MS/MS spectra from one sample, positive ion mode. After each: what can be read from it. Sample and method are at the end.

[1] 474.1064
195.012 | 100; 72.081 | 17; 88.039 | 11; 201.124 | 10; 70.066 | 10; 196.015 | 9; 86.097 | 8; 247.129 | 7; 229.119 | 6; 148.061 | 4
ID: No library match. Formula: undetermined. By mass alone: 88.039 C3H6NO2+, 86.097 C5H12N+, 72.081 C4H10N+, 70.066 C4H8N+. Retention 1.7 min.

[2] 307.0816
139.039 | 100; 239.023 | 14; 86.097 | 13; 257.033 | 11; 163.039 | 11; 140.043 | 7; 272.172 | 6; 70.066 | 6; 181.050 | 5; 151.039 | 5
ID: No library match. Formula: undetermined. By mass alone: 139.039 C7H7O3+, 86.097 C5H12N+, 70.066 C4H8N+. Retention 1.8 min.

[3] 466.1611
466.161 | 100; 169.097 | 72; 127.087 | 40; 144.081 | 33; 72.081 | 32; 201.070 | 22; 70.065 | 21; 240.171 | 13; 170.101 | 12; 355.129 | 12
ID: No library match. Ranked ion formulas (unconfirmed): C24H24N3O7+ (score 0.59, explains 81%). If right, neutral C24H23N3O7, [M+H]+. Assuming C24H24N3O7+: peaks explained: 355.129 C19H19N2O5+, 201.070 C16H9+, 169.097 C8H13N2O2+, 144.081 C10H10N+, 127.087 C6H11N2O+, 72.081 C4H10N+, 70.065 C4H8N+. Retention 1.4 min.

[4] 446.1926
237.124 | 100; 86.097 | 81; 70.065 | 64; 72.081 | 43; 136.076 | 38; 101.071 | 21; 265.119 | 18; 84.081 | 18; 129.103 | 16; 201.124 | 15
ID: Best ion formula, uncertain: C22H28N3O7+. Retention 2.1 min.
Ranked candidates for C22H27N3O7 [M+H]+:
Thr-Tyr-Tyr, CC(O)C(N)C(=O)NC(Cc1ccc(O)cc1)C(=O)NC(Cc1ccc(O)cc1)C(=O)O, p=0.21
none of these, p=0.79
Assigned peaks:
m/z 70.065 C4H8N+
m/z 72.081 C4H10N+
m/z 84.081 C5H10N+
m/z 86.097 C5H12N+
m/z 101.071 C4H9N2O+
m/z 129.103 C6H13N2O+
m/z 136.076 C8H10NO+
m/z 201.124 C9H17N2O3+
m/z 237.124 C12H17N2O3+
m/z 265.119 C13H17N2O4+

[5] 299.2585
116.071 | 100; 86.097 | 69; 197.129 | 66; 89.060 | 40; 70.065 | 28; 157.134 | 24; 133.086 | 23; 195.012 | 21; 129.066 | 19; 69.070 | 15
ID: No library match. Formula: undetermined. By mass alone: 133.086 C6H13O3+, 89.060 C4H9O2+, 86.097 C5H12N+, 70.065 C4H8N+, 69.070 C5H9+. Retention 1.7 min.

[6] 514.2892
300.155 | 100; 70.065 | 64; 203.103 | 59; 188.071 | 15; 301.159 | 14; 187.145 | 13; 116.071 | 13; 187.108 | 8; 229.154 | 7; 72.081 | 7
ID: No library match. Formula: undetermined. By mass alone: 116.071 C5H10NO2+, 72.081 C4H10N+, 70.065 C4H8N+. Retention 1.0 min.

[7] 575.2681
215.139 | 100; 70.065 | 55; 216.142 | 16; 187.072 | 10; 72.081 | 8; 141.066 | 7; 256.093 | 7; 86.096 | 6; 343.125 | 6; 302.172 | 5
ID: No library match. Formula: undetermined. By mass alone: 141.066 C6H9N2O2+, 86.096 C5H12N+, 72.081 C4H10N+, 70.065 C4H8N+. Retention 0.8 min.

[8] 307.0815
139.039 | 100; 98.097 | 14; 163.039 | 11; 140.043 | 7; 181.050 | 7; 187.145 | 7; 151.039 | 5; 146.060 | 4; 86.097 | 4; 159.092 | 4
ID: [M+H]+ of C15H14O7; probably Epigallocatechin, Oc1cc(O)c2c(c1)OC(c1cc(O)c(O)c(O)c1)C(O)C2 or a near isomer. Retention 0.7 min.
Ranked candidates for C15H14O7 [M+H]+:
Epigallocatechin, Oc1cc(O)c2c(c1)OC(c1cc(O)c(O)c(O)c1)C(O)C2, p=0.43
none of these, p=0.57
Assigned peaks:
m/z 139.039 C7H7O3+
m/z 151.039 C8H7O3+
m/z 163.039 C9H7O3+
m/z 181.050 C9H9O4+

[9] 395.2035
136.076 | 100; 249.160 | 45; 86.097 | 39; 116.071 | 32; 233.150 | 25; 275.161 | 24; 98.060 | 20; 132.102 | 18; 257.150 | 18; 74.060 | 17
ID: Best ion formula, uncertain: C16H31N2O9+. Retention 1.6 min.
Assigned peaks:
m/z 74.060 C3H8NO+
m/z 86.097 C5H12N+
m/z 98.060 C5H8NO+
m/z 116.071 C5H10NO2+
m/z 132.102 C6H14NO2+
m/z 136.076 C8H10NO+
m/z 233.150 C10H21N2O4+
m/z 249.160 C14H21N2O2+
m/z 257.150 C12H21N2O4+
m/z 275.161 C12H23N2O5+

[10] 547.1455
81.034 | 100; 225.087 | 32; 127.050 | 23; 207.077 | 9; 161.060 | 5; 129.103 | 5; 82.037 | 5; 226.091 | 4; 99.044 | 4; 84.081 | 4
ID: Tentatively Cc1cn(C2CC(O)C(COP(=O)(O)OC3CC(n4cc(C)c(=O)[nH]c4=O)OC3CO)O2)c(=O)[nH]c1=O (C20H27N4O12P, [M+H]+). Retention 1.5 min.
Assigned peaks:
m/z 81.034 C5H5O+
m/z 99.044 C5H7O2+
m/z 127.050 C5H7N2O2+
m/z 129.103 C6H13N2O+
m/z 161.060 C10H9O2+
m/z 225.087 C10H13N2O4+

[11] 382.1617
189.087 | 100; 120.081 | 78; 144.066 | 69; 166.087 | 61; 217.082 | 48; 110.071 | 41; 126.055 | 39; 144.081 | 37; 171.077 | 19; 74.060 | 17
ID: Tentatively Ser-Glu-Phe, NC(CO)C(=O)NC(CCC(=O)O)C(=O)NC(Cc1ccccc1)C(=O)O or a related isomer (C17H23N3O7, [M+H]+). Retention 1.5 min.
Ranked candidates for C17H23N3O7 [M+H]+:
Ser-Glu-Phe, NC(CO)C(=O)NC(CCC(=O)O)C(=O)NC(Cc1ccccc1)C(=O)O, p=0.70
none of these, p=0.30
Assigned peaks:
m/z 74.060 C3H8NO+
m/z 110.071 C5H8N3+
m/z 120.081 C8H10N+
m/z 126.055 C6H8NO2+
m/z 144.066 C6H10NO3+
m/z 144.081 C10H10N+
m/z 166.087 C9H12NO2+
m/z 171.077 C7H11N2O3+
m/z 189.087 C7H13N2O4+
m/z 217.082 C8H13N2O5+

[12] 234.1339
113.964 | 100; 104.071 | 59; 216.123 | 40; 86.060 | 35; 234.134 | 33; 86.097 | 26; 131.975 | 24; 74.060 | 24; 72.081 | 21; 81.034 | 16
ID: The ion is C10H20NO5+. Retention 1.2 min.
Assigned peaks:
m/z 72.081 C4H10N+
m/z 74.060 C3H8NO+
m/z 81.034 C5H5O+
m/z 86.060 C4H8NO+
m/z 86.097 C5H12N+
m/z 104.071 C4H10NO2+
m/z 216.123 C10H18NO4+ (H2O lost)
m/z 234.134 C10H20NO5+ precursor

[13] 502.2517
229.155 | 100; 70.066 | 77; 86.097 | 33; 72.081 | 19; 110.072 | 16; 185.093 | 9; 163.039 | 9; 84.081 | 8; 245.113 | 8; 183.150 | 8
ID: Best ion formula, uncertain: C21H36N5O9+. Retention 2.0 min.
Assigned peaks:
m/z 70.066 C4H8N+
m/z 72.081 C4H10N+
m/z 84.081 C5H10N+
m/z 86.097 C5H12N+
m/z 110.072 C5H8N3+
m/z 163.039 C9H7O3+
m/z 183.150 C10H19N2O+
m/z 185.093 C8H13N2O3+
m/z 229.155 C11H21N2O3+
m/z 245.113 C10H17N2O5+

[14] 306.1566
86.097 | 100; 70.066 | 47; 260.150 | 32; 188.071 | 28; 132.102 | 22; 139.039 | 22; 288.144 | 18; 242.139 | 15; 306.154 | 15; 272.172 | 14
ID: Best ion formula, uncertain: C14H20N5O3+. Retention 2.1 min.
Assigned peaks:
m/z 70.066 C4H8N+
m/z 86.097 C5H12N+
m/z 132.102 C6H14NO2+
m/z 139.039 C7H7O3+
m/z 188.071 C11H10NO2+
m/z 242.139 C10H18N4O3+•
m/z 306.154 C14H20N5O3+ precursor

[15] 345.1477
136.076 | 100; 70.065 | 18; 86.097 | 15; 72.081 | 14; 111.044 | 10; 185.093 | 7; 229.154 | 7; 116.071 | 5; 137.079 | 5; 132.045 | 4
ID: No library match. Ranked ion formulas (unconfirmed): C15H25N2O5S+ (score 0.08, explains 83%). By mass alone: 136.076 C8H10NO+, 111.044 C6H7O2+, 86.097 C5H12N+, 72.081 C4H10N+, 70.065 C4H8N+. Retention 1.2 min.

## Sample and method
Organism: Homo sapiens
MS platform: Q Exactive
Preparation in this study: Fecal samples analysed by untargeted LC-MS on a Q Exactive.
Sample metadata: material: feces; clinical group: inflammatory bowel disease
Project: IBD Stool Samples Metabolomics
